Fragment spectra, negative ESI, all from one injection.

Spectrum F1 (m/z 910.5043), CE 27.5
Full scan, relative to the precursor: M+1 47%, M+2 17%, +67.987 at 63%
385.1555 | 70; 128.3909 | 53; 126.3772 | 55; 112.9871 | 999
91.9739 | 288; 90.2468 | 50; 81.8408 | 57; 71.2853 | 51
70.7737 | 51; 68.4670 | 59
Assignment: Tentatively the lipid PE 38:5;O2 (C43H76NO10P, [M+CF3COO]-). This ion alone may not settle the call. It comes off at 7.5 min.

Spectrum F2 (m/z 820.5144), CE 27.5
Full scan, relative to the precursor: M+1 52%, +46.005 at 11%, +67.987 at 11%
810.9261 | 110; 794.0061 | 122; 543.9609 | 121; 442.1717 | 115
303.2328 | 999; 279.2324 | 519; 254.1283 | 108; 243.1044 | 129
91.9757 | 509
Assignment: Best ion formula, uncertain: C43H76NNaO10P-. This ion alone may not settle the call. It comes off at 7.5 min.

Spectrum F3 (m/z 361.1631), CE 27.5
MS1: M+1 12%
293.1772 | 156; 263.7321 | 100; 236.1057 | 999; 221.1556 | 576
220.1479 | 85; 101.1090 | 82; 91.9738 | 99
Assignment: C18H26NaO6-; most likely C17H26O4 as [M-H+HCOONa]-. No structure assigned. This ion alone may not settle the call. It comes off at 7.6 min.

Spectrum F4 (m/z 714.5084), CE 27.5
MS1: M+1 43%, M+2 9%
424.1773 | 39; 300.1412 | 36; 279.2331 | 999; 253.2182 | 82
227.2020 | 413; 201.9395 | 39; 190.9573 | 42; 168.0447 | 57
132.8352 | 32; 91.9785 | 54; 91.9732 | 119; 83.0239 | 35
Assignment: Peaks explained: 279.2331 C18H31O2-, 253.2182 C16H29O2-, 227.2020 C14H27O2-. C39H73NO8P-; most likely C39H74NO8P as [M-H]-. No structure assigned. Likely class: Glycerophospholipids. It comes off at 7.6 min.
Structure candidates for C39H74NO8P [M-H]-, most likely first: CCCCCC=CCC=CCCCCCCCC(=O)OC(COC(=O)CCCCCCCCCCCCC)COP(=O)(O)OCCN(C)C, p=26%; CCCCCC=CCC=CCCCCCCCC(=O)OCC(COP(=O)(O)OCCN(C)C)OC(=O)CCCCCCCCCCCCC, p=22%; something else, p=52%

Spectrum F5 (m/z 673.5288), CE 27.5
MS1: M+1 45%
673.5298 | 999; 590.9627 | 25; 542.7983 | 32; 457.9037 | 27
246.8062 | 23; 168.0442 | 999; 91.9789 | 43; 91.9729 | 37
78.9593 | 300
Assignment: Peaks explained: 168.0442 C4H11NO4P-, 78.9593 O3P-. C37H74N2O6P-; most likely C37H75N2O6P as [M-H]-. No structure assigned. It comes off at 7.7 min.

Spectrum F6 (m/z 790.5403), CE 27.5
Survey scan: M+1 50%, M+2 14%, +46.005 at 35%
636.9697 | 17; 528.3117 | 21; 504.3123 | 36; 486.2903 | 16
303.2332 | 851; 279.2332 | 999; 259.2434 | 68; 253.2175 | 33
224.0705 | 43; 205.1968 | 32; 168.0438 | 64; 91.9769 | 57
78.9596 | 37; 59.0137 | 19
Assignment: Fragment formulas: 303.2332 C20H31O2-, 279.2332 C18H31O2-, 259.2434 C19H31-. C45H77NO8P-; most likely C45H78NO8P as [M-H]-. No structure assigned. It comes off at 7.7 min.
Structure candidates for C45H78NO8P [M-H]-, most likely first: PE-NMe2(20:4(5Z,8Z,11Z,14Z)/18:2(9Z,12Z)), CCCCCC=CCC=CCC=CCC=CCCCC(=O)OCC(COP(=O)(O)OCCN(C)C)OC(=O)CCCCCCCC=CCC=CCCCCC, p=30%; PE-NMe2(18:2(9Z,12Z)/20:4(5Z,8Z,11Z,14Z)), CCCCCC=CCC=CCC=CCC=CCCCC(=O)OC(COC(=O)CCCCCCCC=CCC=CCCCCC)COP(=O)(O)OCCN(C)C, p=29%; something else, p=41%

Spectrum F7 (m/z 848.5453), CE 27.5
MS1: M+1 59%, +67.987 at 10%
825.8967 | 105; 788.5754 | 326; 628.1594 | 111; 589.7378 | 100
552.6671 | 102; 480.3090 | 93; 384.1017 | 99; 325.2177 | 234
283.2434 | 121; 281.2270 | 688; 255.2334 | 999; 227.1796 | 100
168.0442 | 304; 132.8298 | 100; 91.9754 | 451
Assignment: Fragment formulas: 283.2434 C21H31-, 255.2334 C16H31O2-, 168.0442 C4H11NO4P-. Likely the lipid PC 38:7 (C46H78NO8P, [M+HCOO]-). It comes off at 7.7 min.

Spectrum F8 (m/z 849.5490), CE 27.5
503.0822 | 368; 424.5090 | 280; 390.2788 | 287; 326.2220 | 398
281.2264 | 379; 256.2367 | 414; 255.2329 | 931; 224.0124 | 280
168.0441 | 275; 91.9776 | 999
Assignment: Best ion formula, uncertain: C47H79NO10P-. The selected precursor is its M+1 isotope peak. It comes off at 7.7 min.

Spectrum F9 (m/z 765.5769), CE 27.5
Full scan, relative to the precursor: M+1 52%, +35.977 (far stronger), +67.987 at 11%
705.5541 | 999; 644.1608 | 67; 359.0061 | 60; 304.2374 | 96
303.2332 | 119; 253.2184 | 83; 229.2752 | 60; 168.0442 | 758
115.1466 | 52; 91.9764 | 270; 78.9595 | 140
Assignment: Assigned ions: 705.5541 C38H78N2O7P-, 168.0442 C4H11NO4P-, 78.9595 O3P-. Likely the lipid SM 34:0;O3 (C39H81N2O7P, [M+HCOO]-). It comes off at 7.7 min.

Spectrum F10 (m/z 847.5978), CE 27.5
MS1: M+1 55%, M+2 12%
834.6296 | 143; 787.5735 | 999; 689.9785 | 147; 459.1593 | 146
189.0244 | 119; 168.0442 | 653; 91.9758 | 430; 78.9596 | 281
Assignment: Assigned ions: 787.5735 C46H80N2O6P-, 168.0442 C4H11NO4P-, 78.9596 O3P-. Likely the lipid SM 42:7;O2 (C47H83N2O6P, [M+HCOO]-). It comes off at 7.7 min.

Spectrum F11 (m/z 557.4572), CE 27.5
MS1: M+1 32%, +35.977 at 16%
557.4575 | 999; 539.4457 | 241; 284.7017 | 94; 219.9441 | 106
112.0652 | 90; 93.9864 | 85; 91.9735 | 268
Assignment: Neutral losses: H2O to 539.4457. Best ion formula, uncertain: C36H61O4-. A better scan would help confirm this. It comes off at 7.7 min.

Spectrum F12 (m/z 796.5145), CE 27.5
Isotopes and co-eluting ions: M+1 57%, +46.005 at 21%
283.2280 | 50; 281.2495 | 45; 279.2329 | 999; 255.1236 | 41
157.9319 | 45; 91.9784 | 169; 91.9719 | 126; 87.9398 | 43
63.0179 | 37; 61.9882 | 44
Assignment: Main product ions: 283.2280 C17H31O3-, 281.2495 C18H33O2-, 279.2329 C18H31O2-, 255.1236 C13H19O5-. Best ion formula, uncertain: C43H75NO10P-. It comes off at 7.8 min.
Structure candidates for C42H74NO8P [M+HCOO]-, most likely first: PE-NMe(18:3(6Z,9Z,12Z)/18:2(9Z,12Z)), CCCCCC=CCC=CCC=CCCCCC(=O)OCC(COP(=O)(O)OCCNC)OC(=O)CCCCCCCC=CCC=CCCCCC, p=6%; something else, p=94%

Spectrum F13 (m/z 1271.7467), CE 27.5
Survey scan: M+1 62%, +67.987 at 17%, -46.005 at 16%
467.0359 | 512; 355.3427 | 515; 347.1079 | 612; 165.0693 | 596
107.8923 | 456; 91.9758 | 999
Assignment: Best ion formula, uncertain: C61H111N2O25-. A better scan would help confirm this. It comes off at 7.8 min.

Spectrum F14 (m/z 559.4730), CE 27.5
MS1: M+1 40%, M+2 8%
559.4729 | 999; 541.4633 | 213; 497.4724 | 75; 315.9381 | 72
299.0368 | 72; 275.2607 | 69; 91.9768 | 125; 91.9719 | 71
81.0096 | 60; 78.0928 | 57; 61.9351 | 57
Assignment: Neutral losses: H2O to 541.4633. Fragments: 541.4633 C36H61O3-, 497.4724 C35H61O-, 275.2607 C16H35O3-. Best ion formula, uncertain: C36H63O4-. It comes off at 7.8 min.

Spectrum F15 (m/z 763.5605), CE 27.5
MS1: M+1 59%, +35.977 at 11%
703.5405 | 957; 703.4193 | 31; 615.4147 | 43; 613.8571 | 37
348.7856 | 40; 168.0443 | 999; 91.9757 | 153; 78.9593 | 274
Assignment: Neutral losses: C2H4O2 to 703.5405. Fragments: 703.5405 C38H76N2O7P-, 168.0443 C4H11NO4P-, 78.9593 O3P-. C40H80N2O9P-; most likely C39H79N2O7P as [M+HCOO]-. No structure assigned. It comes off at 7.8 min.

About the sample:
Mass spectrometer: Thermo Q Exactive Orbitrap
This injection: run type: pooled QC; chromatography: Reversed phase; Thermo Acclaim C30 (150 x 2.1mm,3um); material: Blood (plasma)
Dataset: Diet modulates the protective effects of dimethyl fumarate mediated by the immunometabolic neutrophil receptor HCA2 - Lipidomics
